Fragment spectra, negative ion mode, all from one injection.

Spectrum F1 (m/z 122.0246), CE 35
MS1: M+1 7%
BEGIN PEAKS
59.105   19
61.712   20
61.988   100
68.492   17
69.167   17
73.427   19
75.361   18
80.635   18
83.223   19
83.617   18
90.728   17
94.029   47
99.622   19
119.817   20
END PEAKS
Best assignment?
Ion formula probably C6H4NO2-. Some main peaks are unassigned, so the spectrum may be mixed. Retention time: 7.5 min.

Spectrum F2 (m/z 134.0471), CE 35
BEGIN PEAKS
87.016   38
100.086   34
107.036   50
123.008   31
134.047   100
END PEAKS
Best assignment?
Ion formula probably C5H4N5-. Retention time: 7.5 min.

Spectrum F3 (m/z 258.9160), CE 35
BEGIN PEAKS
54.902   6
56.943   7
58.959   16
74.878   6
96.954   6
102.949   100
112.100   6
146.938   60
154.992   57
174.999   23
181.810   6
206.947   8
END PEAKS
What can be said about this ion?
Likely inorganic or metal-containing ion. The spectrum may be mixed. Retention time: 7.5 min.

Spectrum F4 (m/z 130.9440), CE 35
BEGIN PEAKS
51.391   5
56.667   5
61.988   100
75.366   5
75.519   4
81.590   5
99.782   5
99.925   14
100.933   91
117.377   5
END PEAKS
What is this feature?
Likely inorganic or metal-containing ion. The spectrum may be mixed. Retention time: 7.4 min.

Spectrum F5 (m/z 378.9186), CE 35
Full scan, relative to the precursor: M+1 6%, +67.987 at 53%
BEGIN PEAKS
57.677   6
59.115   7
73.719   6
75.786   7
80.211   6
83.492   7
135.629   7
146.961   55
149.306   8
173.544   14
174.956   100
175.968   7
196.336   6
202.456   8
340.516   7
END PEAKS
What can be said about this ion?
Likely inorganic or metal-containing ion. This scan alone may not settle the call. Retention time: 7.4 min.

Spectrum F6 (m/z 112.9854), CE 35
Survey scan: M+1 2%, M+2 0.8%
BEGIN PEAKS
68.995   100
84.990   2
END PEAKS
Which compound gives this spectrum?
Likely Trifluoroacetic acid, O=C(O)C(F)(F)F (C2HF3O2, [M-H]-). Likely class: Carboxylic acids and derivatives. Retention time: 7.4 min.
Structure candidates for C2HF3O2 [M-H]-, most likely first: 0.81 Trifluoroacetic acid, O=C(O)C(F)(F)F | 0.19 other
Peak formulas, by exact mass: 68.995: CF3-

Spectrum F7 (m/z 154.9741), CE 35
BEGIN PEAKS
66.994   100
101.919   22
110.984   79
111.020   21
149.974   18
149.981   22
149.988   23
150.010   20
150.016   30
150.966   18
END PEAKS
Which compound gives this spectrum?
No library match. No confident formula. Losses from the precursor: CO2 to 110.984. Retention time: 7.5 min.

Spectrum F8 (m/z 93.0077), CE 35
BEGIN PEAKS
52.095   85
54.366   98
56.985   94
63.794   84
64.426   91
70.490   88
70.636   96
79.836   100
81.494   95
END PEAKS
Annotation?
Likely inorganic or metal-containing ion. This scan alone may not settle the call. Retention time: 7.6 min.

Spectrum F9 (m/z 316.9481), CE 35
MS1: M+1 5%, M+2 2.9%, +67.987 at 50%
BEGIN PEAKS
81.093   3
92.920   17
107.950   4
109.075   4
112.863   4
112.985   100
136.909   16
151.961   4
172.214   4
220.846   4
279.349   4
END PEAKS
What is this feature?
Likely inorganic or metal-containing ion. Retention time: 7.6 min.

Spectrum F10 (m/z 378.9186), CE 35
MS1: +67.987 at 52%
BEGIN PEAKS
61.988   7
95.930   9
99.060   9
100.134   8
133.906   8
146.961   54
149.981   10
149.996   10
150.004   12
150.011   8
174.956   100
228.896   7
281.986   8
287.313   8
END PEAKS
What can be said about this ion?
Likely inorganic or metal-containing ion. Retention time: 7.5 min.

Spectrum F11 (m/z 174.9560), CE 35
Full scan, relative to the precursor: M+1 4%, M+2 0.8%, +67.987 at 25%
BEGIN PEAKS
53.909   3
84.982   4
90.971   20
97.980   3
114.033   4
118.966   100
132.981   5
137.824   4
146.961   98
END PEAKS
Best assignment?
Reads as calcium adduct ion (CaC3H3O6-). Retention time: 7.6 min.

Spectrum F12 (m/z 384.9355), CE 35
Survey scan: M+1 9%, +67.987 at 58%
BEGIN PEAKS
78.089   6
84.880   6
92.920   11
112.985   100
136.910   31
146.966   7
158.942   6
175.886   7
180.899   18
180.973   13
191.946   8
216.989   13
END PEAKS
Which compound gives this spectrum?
Likely inorganic or metal-containing ion. This scan alone may not settle the call. Retention time: 7.5 min.

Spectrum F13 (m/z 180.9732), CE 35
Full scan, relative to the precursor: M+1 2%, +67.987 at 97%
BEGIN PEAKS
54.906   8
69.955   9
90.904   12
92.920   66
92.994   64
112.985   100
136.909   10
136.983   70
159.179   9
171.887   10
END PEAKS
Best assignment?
Likely Trifluoroacetic acid, O=C(O)C(F)(F)F (C2HF3O2, [M-H+HCOONa]-). Likely class: Carboxylic acids and derivatives. Another ion of the same compound would help confirm this. Retention time: 7.6 min.
Peak formulas, by exact mass: 136.983: C2HF3NaO2- | 112.985: C2F3O2-

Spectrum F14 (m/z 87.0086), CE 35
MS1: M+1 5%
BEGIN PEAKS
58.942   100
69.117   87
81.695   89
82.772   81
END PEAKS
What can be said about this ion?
Ion formula C3H3O3-; adduct and structure open. Possibly formed in the source. Some main peaks are unassigned, so the spectrum may be mixed. Retention time: 7.5 min.

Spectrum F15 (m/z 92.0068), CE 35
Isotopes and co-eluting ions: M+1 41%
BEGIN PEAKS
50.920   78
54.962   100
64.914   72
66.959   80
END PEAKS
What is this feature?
Likely inorganic or metal-containing ion. Retention time: 7.6 min.

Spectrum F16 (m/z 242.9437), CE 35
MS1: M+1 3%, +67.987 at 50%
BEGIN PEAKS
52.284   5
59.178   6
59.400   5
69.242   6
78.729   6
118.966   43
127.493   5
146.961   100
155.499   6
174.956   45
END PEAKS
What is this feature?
Likely inorganic or metal-containing ion. This scan alone may not settle the call. Retention time: 7.6 min.

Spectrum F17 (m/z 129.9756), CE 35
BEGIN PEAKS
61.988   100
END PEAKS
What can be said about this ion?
Likely inorganic or metal-containing ion. This scan alone may not settle the call. Retention time: 7.6 min.

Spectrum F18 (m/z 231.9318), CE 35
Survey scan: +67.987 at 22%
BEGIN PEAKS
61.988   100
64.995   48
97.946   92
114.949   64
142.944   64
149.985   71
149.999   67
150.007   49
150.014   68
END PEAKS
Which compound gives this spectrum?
Likely inorganic or metal-containing ion. This scan alone may not settle the call. Retention time: 7.6 min.

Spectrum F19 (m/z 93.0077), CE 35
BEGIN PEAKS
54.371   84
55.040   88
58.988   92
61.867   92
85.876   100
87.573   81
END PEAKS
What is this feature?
Likely inorganic or metal-containing ion. This scan alone may not settle the call. Retention time: 7.5 min.

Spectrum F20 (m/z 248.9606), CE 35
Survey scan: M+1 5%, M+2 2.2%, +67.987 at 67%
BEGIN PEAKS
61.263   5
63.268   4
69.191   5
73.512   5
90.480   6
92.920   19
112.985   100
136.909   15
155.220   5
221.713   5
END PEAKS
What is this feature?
Likely inorganic or metal-containing ion. This scan alone may not settle the call. Retention time: 7.6 min.

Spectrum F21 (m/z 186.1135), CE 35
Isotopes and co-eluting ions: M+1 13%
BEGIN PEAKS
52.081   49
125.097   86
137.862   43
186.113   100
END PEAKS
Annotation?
Likely formula C9H17NO3 ([M-H]-, ion C9H16NO3-). Retention time: 7.5 min.

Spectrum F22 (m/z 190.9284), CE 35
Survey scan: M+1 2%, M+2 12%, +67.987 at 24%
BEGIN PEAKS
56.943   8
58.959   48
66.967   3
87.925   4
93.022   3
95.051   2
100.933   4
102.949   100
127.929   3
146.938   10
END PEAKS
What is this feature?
Likely inorganic or metal-containing ion. Retention time: 7.5 min.

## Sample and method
Source: Vibrio cholerae
Acquired on: Thermo Fusion Orbitrap
Run details: strain: N16961 background; method: rp neg; genotype: wild type; material: bacterial cells; sample source: Bacterial origin
Dataset: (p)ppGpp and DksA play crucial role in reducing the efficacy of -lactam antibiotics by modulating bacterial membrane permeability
